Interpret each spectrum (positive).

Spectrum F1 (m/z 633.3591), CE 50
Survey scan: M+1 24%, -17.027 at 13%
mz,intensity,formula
70.0650,999,C4H8N+
127.0865,363,C6H11N2O+
155.0811,238,C7H11N2O2+
263.1399,118,
286.7658,100,
354.2332,102,C13H32N5O6+
C31H49N6O8+; most likely C31H48N6O8 as [M+H]+. No structure assigned. Class: Polypeptides. (p = 0.90). Observed at 5.0 min.

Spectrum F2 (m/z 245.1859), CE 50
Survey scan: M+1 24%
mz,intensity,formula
61.0106,22,
69.0698,92,C5H9+ loss of C7H16N2O3
70.0650,108,C4H8N+ loss of C8H17NO3
84.0808,50,C5H10N+ loss of C7H15NO3
86.0963,999,C5H12N+ loss of C7H13NO3
91.0541,35,
98.0602,32,
114.0913,17,
120.0808,34,
125.0708,12,
151.1720,12,
172.1139,18,
181.0983,22,
Tentatively H-Leu-Ile-OH, CCC(C)C(NC(=O)C(N)CC(C)C)C(=O)O or a related isomer (C12H24N2O3, [M+H]+). Class: Carboxylic acids and derivatives. (p = 0.57). Observed at 5.0 min.

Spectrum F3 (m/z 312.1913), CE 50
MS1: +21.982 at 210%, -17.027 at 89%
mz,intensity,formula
70.0650,999,C4H8N+
72.0806,52,C4H10N+
107.0489,234,C7H7O+
109.0736,32,
110.0714,60,C5H8N3+
116.0706,139,C5H10NO2+ loss of C10H16N2O2
120.0812,96,C8H10N+ loss of C7H16N2O4
132.0807,64,C9H10N+ loss of C6H16N2O4
169.1333,299,C9H17N2O+ loss of C6H9NO3
197.1271,34,
206.0812,37,
Tentatively Pro-Val-Pro, CC(C)C(NC(=O)C1CCCN1)C(=O)N1CCCC1C(=O)O or a related isomer (C15H25N3O4, [M+H]+). Class: Carboxylic acids and derivatives. (p = 0.62). Observed at 5.0 min.
Candidates for C15H25N3O4 [M+H]+, with the chance of each: Pro-Val-Pro, CC(C)C(NC(=O)C1CCCN1)C(=O)N1CCCC1C(=O)O 62%; Val-pro-pro, CC(C)C(N)C(=O)N1CCCC1C(=O)N1CCCC1C(=O)O 6%; none of these 32%

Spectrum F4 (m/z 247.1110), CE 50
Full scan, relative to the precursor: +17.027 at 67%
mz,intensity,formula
56.0495,67,C3H6N+ loss of C7H13NO3S
61.0106,20,
68.0495,20,
70.0650,999,C4H8N+ loss of C6H11NO3S
72.0807,23,
104.0524,24,
116.0708,59,C5H10NO2+ loss of C5H9NOS
130.0653,56,C9H8N+ loss of CH11NO3S
132.0441,24,
158.0594,107,
160.0758,22,
163.8875,16,
201.1030,72,
247.1100,33,precursor
Likely Methionylproline, CSCCC(N)C(=O)N1CCCC1C(=O)O or a close isomer (C10H18N2O3S, [M+H]+). Class: Carboxylic acids and derivatives. (p = 0.72). Observed at 5.0 min.
Candidates for C10H18N2O3S [M+H]+, with the chance of each: Methionylproline, CSCCC(N)C(=O)N1CCCC1C(=O)O 72%; Prolyl-Methionine, CSCCC(NC(=O)C1CCCN1)C(=O)O 4%; none of these 24%

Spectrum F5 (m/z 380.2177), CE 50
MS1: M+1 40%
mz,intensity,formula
55.0541,77,C4H7+
72.0807,621,C4H10N+
91.0543,110,C7H7+
110.0715,33,
119.0492,107,C8H7O+
136.0756,999,C8H10NO+
199.1605,26,
235.1443,87,C13H19N2O2+ loss of C6H11NO3
281.1507,36,
Tentatively Tyr-Val-Val, CC(C)C(NC(=O)C(NC(=O)C(N)Cc1ccc(O)cc1)C(C)C)C(=O)O or a related isomer (C19H29N3O5, [M+H]+). (p = 0.52). Observed at 4.9 min.
Candidates for C19H29N3O5 [M+H]+, with the chance of each: Val-tyr-val, CC(C)C(N)C(=O)NC(Cc1ccc(O)cc1)C(=O)NC(C(=O)O)C(C)C 23%; Tyr-Val-Val, CC(C)C(NC(=O)C(NC(=O)C(N)Cc1ccc(O)cc1)C(C)C)C(=O)O 7%; none of these 70%

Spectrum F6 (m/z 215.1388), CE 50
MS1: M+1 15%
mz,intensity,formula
55.0542,11,
70.0650,999,C4H8N+ loss of C6H11NO3
72.0807,66,C4H10N+ loss of C6H9NO3
116.0705,48,C5H10NO2+ loss of C5H9NO
215.1394,27,precursor
Likely H-Pro-Val-OH, CC(C)C(NC(=O)C1CCCN1)C(=O)O or a close isomer (C10H18N2O3, [M+H]+). Class: Carboxylic acids and derivatives. (p = 0.78). Observed at 5.0 min.
Candidates for C10H18N2O3 [M+H]+, with the chance of each: H-Pro-Val-OH, CC(C)C(NC(=O)C1CCCN1)C(=O)O 78%; none of these 22%

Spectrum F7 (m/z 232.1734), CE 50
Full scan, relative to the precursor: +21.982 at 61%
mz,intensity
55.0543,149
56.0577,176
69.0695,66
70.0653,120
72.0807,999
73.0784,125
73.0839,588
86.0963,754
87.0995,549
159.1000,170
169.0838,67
Tentatively ValylIsoleucine, CCC(C)C(NC(=O)C(N)C(C)C)C(=O)O or a related isomer (C11H22N2O3, [M+H]+). Class: Carboxylic acids and derivatives. What was isolated is the M+1 isotope of that ion. (p = 0.51). Observed at 5.0 min.

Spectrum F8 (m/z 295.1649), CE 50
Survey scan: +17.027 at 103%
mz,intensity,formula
56.0494,39,
69.0698,42,C5H9+
86.0963,306,C5H12N+
91.0542,369,C7H7+
95.0605,185,C5H7N2+
110.0715,139,
112.1123,102,C7H14N+ loss of C8H9NO4
119.0490,277,C8H7O+ loss of C7H16N2O3
121.0654,34,
136.0756,999,C8H10NO+ loss of C7H13NO3
138.1026,110,
169.1366,24,
Tentatively H-Tyr-Ile-OH, CCC(C)C(NC(=O)C(N)Cc1ccc(O)cc1)C(=O)O or a related isomer (C15H22N2O4, [M+H]+). (p = 0.63). Observed at 4.9 min.
Candidates for C15H22N2O4 [M+H]+, with the chance of each: H-Tyr-Ile-OH, CCC(C)C(NC(=O)C(N)Cc1ccc(O)cc1)C(=O)O 26%; H-Tyr-Leu-OH, CC(C)CC(NC(=O)C(N)Cc1ccc(O)cc1)C(=O)O 7%; none of these 67%

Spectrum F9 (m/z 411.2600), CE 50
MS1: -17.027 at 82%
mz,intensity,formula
70.0650,999,C4H8N+
72.0807,306,C4H10N+
95.9737,52,
116.0707,120,C5H10NO2+
169.1344,48,
197.1298,97,
213.1226,348,C10H17N2O3+ loss of C10H18N2O2
Tentatively CC(C)C(N)C(=O)NC(C(=O)N1CCCC1C(=O)N1CCCC1C(=O)O)C(C)C or a related isomer (C20H34N4O5, [M+H]+). (p = 0.53). Observed at 4.9 min.
Candidates for C20H34N4O5 [M+H]+, with the chance of each: CC(C)C(N)C(=O)NC(C(=O)N1CCCC1C(=O)N1CCCC1C(=O)O)C(C)C 49%; none of these 51%

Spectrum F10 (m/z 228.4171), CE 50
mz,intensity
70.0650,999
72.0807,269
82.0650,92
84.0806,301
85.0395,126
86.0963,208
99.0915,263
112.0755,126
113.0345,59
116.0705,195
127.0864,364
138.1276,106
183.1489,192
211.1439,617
Formula: undetermined. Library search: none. The spectrum may be mixed. Observed at 5.0 min.

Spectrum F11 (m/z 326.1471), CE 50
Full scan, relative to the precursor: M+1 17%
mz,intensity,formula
70.0650,999,C4H8N+
82.0650,101,C5H8N+
84.0808,343,C5H10N+
84.9013,83,
86.0963,142,C5H12N+
116.0706,145,C5H10NO2+
183.1499,91,C10H19N2O+ loss of C3H6KNO3
213.1254,87,C10H22KO2+ loss of C3H3N3O2
C13H25KN3O4+; most likely C13H25N3O4 as [M+K]+. No structure assigned. Another ion of the same compound would help confirm this. (p = 0.85). Observed at 5.0 min.

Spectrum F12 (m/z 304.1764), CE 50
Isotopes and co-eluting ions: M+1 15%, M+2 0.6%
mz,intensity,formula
60.0556,45,
70.0650,98,C4H8N+
91.0542,300,C7H7+
98.0600,427,C5H8NO+
120.0807,238,C8H10N+ loss of C7H12N4O2
130.0650,58,C9H8N+ loss of C6H14N4O2
172.1122,70,C12H14N+ loss of C3H8N4O2
175.0865,77,C10H11N2O+ loss of C5H11N3O
200.1069,174,C13H14NO+ loss of C2H8N4O
217.1335,387,C13H17N2O+ loss of C2H5N3O
244.1438,43,C14H18N3O+ loss of CH4N2O
245.1284,999,C14H17N2O2+ loss of CH5N3
287.1497,98,C15H19N4O2+ loss of NH3
304.1768,342,precursor
Likely N=C(N)NCCCC1NC(=O)C(Cc2ccccc2)NC1=O or a close isomer (C15H21N5O2, [M+H]+). Class: Carboxylic acids and derivatives. (p = 0.77). Observed at 5.0 min.
Candidates for C15H21N5O2 [M+H]+, with the chance of each: N=C(N)NCCCC1NC(=O)C(Cc2ccccc2)NC1=O 77%; none of these 23%

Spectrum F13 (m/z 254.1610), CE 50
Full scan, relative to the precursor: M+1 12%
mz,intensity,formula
70.0650,195,C4H8N+ loss of C7H12N4O2
97.0760,14,
98.0600,155,C5H8NO+ loss of C6H12N4O
122.0963,30,
125.0708,191,C6H9N2O+ loss of C5H11N3O
154.0735,14,
166.1342,14,
167.1178,192,C9H15N2O+ loss of C2H5N3O
194.1286,82,C10H16N3O+ loss of CH4N2O
195.1127,999,C10H15N2O2+ loss of CH5N3
237.1349,34,
254.1611,274,precursor
Tentatively Verpacamide A, NC(N)=NCCCC1NC(=O)C2CCCN2C1=O or a related isomer (C11H19N5O2, [M+H]+). Class: Carboxylic acids and derivatives. (p = 0.59). Observed at 5.0 min.
Candidates for C11H19N5O2 [M+H]+, with the chance of each: Verpacamide A, NC(N)=NCCCC1NC(=O)C2CCCN2C1=O 59%; none of these 41%

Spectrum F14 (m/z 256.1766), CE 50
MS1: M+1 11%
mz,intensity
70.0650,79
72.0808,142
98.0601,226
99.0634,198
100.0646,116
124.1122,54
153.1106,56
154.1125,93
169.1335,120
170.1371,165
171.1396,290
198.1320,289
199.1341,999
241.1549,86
The ion is C11H22N5O2+. This scan alone may not settle the call. Much of the strong signal is not assigned to this ion. Observed at 4.9 min.

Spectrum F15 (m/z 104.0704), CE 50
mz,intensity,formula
45.0335,189,C2H5O+ loss of C2H5NO
56.0494,999,C3H6N+ loss of CH4O2
57.0335,69,C3H5O+ loss of CH5NO
58.0650,183,C3H8N+ loss of CH2O2
60.0806,554,C3H10N+ loss of CO2
61.0105,903,
77.8779,61,
87.0436,106,C4H7O2+ loss of NH3
C4H10NO2+; most likely C4H9NO2 as [M+H]+. No structure assigned. (p = 0.83). Observed at 5.0 min.
Candidates for C4H9NO2 [M+H]+, with the chance of each: (3-aminooxetan-3-yl)methanol, NC1(CO)COC1 11%; none of these 89%

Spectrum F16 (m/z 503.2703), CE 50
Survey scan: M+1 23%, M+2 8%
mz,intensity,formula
84.0445,578,C4H6NO+
86.0963,999,C5H12N+
132.1020,320,C6H14NO2+
167.0819,164,C8H11N2O2+
191.9655,135,C3N2O8+•
Ion formula probably C22H39N4O9+. (p = 0.74). Observed at 5.0 min.

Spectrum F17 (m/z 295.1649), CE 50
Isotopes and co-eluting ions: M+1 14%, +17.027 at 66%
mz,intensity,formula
56.0494,152,C3H6N+
69.0698,112,C5H9+
70.0653,61,C4H8N+
86.0962,759,C5H12N+
91.0540,348,C7H7+
95.0602,365,C5H7N2+
95.9371,47,
110.0711,311,
112.1115,258,C7H14N+ loss of C8H9NO4
119.0487,237,C8H7O+ loss of C7H16N2O3
136.0755,999,C8H10NO+ loss of C7H13NO3
138.1024,242,
156.0771,80,
249.0981,48,
Tentatively H-Tyr-Ile-OH, CCC(C)C(NC(=O)C(N)Cc1ccc(O)cc1)C(=O)O or a related isomer (C15H22N2O4, [M+H]+). Class: Carboxylic acids and derivatives. (p = 0.61). Observed at 5.0 min.
Candidates for C15H22N2O4 [M+H]+, with the chance of each: H-Tyr-Ile-OH, CCC(C)C(NC(=O)C(N)Cc1ccc(O)cc1)C(=O)O 25%; H-Tyr-Leu-OH, CC(C)CC(NC(=O)C(N)Cc1ccc(O)cc1)C(=O)O 7%; none of these 68%

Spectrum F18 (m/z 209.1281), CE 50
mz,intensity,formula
70.0650,739,C4H8N+ loss of C7H9NO2
81.0448,75,C4H5N2+ loss of C7H12O2
82.0524,294,
83.0604,71,C4H7N2+ loss of C7H10O2
84.0807,199,C5H10N+ loss of C6H7NO2
95.0603,109,C5H7N2+ loss of C6H10O2
110.0712,999,
125.0709,589,C6H9N2O+ loss of C5H8O
136.0869,333,
154.0735,203,C7H10N2O2+•
166.0608,140,
181.1084,149,
192.0770,79,
209.1286,507,precursor
The ion is C11H17N2O2+. Another ion of the same compound would help confirm this. (p = 0.97) The spectrum may be mixed. Observed at 5.0 min.

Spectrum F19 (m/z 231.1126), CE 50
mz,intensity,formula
55.0541,160,C4H7+ loss of C9H8N2O2
69.0698,88,C5H9+ loss of C8H6N2O2
70.0651,119,C4H8N+ loss of C9H7NO2
71.0683,61,
72.0806,999,C4H10N+ loss of C9H5NO2
86.0963,834,
118.0650,32,
130.0649,83,C9H8N+ indolylmethyl (quinolinium)
143.0728,47,
144.0809,33,
146.0598,53,C9H8NO+ loss of C4H7NO
158.0962,185,C11H12N+ loss of C2H3NO2
168.0806,52,C12H10N+ loss of CH5NO2
188.0699,44,C11H10NO2+ loss of C2H5N
Likely Tetrahydroharman-3-carboxylic acid, CC1NC(C(=O)O)Cc2c1[nH]c1ccccc21 (C13H14N2O2, [M+H]+). (p = 0.83) The spectrum may be mixed. Observed at 5.0 min.
Candidates for C13H14N2O2 [M+H]+, with the chance of each: Tetrahydroharman-3-carboxylic acid, CC1NC(C(=O)O)Cc2c1[nH]c1ccccc21 83%; none of these 17%

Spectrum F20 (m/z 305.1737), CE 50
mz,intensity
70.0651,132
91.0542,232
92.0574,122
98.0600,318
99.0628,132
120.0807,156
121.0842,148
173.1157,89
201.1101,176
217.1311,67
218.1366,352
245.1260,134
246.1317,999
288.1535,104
Small ions: 120.0807 C8H10N+, 98.0600 C5H8NO+, 91.0542 C7H7+, 70.0651 C4H8N+. Possible markers: 120.0807 (phenylalanine immonium), 91.0542 (benzyl or tropylium). Formula: undetermined. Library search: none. The spectrum may be mixed. Observed at 5.0 min.

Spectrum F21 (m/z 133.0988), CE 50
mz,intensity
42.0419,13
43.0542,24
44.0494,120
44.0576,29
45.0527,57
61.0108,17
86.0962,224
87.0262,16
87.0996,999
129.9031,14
Small ions: 86.0962 C5H12N+, 44.0494 C2H6N+. Possible markers: 86.0962 (leucine or isoleucine immonium). Formula: undetermined. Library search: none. The spectrum may be mixed. Observed at 5.0 min.

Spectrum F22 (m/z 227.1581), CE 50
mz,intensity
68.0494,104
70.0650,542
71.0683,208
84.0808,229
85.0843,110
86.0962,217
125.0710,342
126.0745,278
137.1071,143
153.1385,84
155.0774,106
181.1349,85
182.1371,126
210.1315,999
The ion is C11H20N3O2+. What was isolated is the M+1 isotope of that ion. The spectrum may be mixed. Observed at 5.0 min.

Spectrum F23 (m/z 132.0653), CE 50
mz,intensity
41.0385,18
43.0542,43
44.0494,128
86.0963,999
The ion is C5H10NO3+. Much of the strong signal is not assigned to this ion. The spectrum may be mixed. Observed at 4.9 min.

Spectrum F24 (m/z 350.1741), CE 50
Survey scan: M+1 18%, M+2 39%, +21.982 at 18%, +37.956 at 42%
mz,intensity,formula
55.0543,63,C4H7+
56.0496,183,C3H6N+
58.0653,69,C3H8N+
72.0806,852,C4H10N+
74.0598,436,C3H8NO+
84.0443,77,C4H6NO+
101.0710,277,C4H9N2O+
110.0965,79,C7H12N+
128.1069,223,C7H14NO+
129.1014,85,C6H13N2O+
150.0580,77,C5H12NO2S+
155.1194,83,
173.1283,999,C8H17N2O2+ loss of C6H11NO3S
276.1108,65,
Tentatively Thr-Val-Met, CSCCC(NC(=O)C(NC(=O)C(N)C(C)O)C(C)C)C(=O)O or a related isomer (C14H27N3O5S, [M+H]+). Class: Carboxylic acids and derivatives. (p = 0.68). Observed at 5.0 min.
Candidates for C14H27N3O5S [M+H]+, with the chance of each: Thr-Val-Met, CSCCC(NC(=O)C(NC(=O)C(N)C(C)O)C(C)C)C(=O)O 68%; Val-Thr-Met, CSCCC(NC(=O)C(NC(=O)C(N)C(C)C)C(C)O)C(=O)O 5%; none of these 27%

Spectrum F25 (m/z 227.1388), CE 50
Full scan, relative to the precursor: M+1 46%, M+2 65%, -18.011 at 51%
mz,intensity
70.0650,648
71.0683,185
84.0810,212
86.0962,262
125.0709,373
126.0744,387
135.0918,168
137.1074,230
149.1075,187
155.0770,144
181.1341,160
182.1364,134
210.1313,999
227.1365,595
Losses from the precursor: CH2O2 to 181.1341. Small ions: 149.1075 C9H13N2+, 137.1074 C8H13N2+, 135.0918 C8H11N2+, 125.0709 C6H9N2O+, 86.0962 C5H12N+, 84.0810 C5H10N+, 70.0650 C4H8N+. Possible markers: 86.0962 (leucine or isoleucine immonium), 84.0810 (lysine or pipecolate immonium), 70.0650 (proline immonium). Formula: undetermined. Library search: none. Observed at 4.9 min.

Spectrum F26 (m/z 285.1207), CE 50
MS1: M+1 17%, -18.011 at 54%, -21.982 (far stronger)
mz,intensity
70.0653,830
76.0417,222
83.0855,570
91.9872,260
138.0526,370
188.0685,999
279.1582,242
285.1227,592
Small ions: 83.0855 C6H11+, 70.0653 C4H8N+. Possible markers: 70.0653 (proline immonium). Candidate ion formulas, none certain: C14H18N2NaO3+ (80% of fragment height). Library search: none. Observed at 5.0 min.

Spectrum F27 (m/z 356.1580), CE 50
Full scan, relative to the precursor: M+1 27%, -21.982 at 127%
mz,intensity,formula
82.0650,300,C5H8N+
86.0964,999,C5H12N+
98.0968,265,C6H12N+
125.1316,210,C9H17+
197.1298,239,
Tentatively Pro-Phe-Ala, CC(NC(=O)C(Cc1ccccc1)NC(=O)C1CCCN1)C(=O)O or a related isomer (C17H23N3O4, [M+Na]+). Another ion of the same compound would help confirm this. (p = 0.63). Observed at 5.0 min.

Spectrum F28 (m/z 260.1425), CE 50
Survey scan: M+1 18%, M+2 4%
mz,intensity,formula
56.0494,77,C3H6N+
61.0106,60,C2H5S+ loss of C9H17N3O2
84.0444,120,C4H6NO+ loss of C7H16N2OS
84.0807,304,C5H10N+ loss of C6H12N2O2S
111.0553,100,C5H7N2O+ loss of C6H15NOS
111.0915,56,C6H11N2+ loss of C5H11NO2S
112.0756,63,C6H10NO+ loss of C5H12N2OS
139.0506,56,C6H7N2O2+ loss of C5H15NS
139.0865,453,C7H11N2O+ loss of C4H11NOS
167.1179,158,C9H15N2O+ loss of C2H7NOS
177.1020,76,C10H13N2O+ loss of CH9NOS
195.1127,999,C10H15N2O2+ loss of CH7NS
243.1161,409,C11H19N2O2S+ loss of NH3
260.1428,108,precursor
C11H22N3O2S+; most likely C11H21N3O2S as [M+H]+. No structure assigned. (p = 0.87). Observed at 4.9 min.

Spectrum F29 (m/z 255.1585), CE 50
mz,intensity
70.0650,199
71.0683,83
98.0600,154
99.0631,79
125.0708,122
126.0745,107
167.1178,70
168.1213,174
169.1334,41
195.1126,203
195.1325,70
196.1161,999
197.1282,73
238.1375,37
Small ions: 70.0650 C4H8N+. Possible markers: 70.0650 (proline immonium). Formula: undetermined. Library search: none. The spectrum may be mixed. Observed at 5.0 min.

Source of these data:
Species: Escherichia coli
Acquired on: Thermo Orbitrap Exploris 240
Sample: time: 2 h; dose: 4x MIC; material: culture supernatant; strain: clinical isolate; sample source: E coli bacteria medium supernatant; timepoint: 2h
Project: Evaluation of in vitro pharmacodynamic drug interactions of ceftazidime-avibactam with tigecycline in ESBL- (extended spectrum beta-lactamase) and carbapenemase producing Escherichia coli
